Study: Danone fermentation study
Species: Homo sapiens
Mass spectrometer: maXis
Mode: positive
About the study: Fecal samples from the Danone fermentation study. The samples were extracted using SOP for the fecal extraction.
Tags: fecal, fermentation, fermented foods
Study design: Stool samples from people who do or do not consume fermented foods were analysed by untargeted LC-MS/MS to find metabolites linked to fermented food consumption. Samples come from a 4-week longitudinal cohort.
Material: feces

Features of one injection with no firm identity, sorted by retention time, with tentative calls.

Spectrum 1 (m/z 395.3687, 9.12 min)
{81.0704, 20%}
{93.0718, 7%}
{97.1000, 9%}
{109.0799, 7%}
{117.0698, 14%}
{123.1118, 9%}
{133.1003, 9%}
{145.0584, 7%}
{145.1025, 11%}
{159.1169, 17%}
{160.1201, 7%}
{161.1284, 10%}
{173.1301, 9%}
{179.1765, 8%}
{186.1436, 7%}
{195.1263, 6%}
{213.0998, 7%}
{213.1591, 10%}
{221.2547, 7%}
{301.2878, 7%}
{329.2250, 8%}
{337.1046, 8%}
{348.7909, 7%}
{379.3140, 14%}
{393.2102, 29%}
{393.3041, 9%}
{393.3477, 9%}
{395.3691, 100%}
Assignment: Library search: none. No formula scored well. Low-mass fragments fit 159.1169 C12H15+, 133.1003 C10H13+, 117.0698 C9H9+, 81.0704 C6H9+.

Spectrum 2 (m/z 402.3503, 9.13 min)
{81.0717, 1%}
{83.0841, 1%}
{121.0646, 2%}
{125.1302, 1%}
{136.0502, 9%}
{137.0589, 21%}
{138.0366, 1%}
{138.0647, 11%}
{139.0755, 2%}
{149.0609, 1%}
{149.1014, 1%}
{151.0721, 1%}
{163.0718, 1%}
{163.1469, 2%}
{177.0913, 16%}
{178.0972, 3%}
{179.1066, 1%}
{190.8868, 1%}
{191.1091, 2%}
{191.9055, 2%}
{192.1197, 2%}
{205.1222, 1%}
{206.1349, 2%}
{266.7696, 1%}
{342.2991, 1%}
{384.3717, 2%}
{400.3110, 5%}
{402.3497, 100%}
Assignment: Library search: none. No formula scored well. Low-mass fragments fit 163.1469 C12H19+, 139.0755 C8H11O2+, 121.0646 C8H9O+.

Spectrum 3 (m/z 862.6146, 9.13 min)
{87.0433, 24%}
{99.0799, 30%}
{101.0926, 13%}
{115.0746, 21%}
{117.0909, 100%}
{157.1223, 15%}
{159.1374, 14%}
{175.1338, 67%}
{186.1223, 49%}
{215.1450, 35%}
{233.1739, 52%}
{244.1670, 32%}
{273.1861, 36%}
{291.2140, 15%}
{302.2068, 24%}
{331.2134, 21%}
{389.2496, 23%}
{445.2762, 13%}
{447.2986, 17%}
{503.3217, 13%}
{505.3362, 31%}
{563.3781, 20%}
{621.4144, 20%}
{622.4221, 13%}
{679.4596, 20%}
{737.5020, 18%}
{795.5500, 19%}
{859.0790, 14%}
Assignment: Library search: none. No formula scored well. Low-mass fragments fit 159.1374 C9H19O2+, 157.1223 C9H17O2+, 117.0909 C6H13O2+, 87.0433 C4H7O2+.
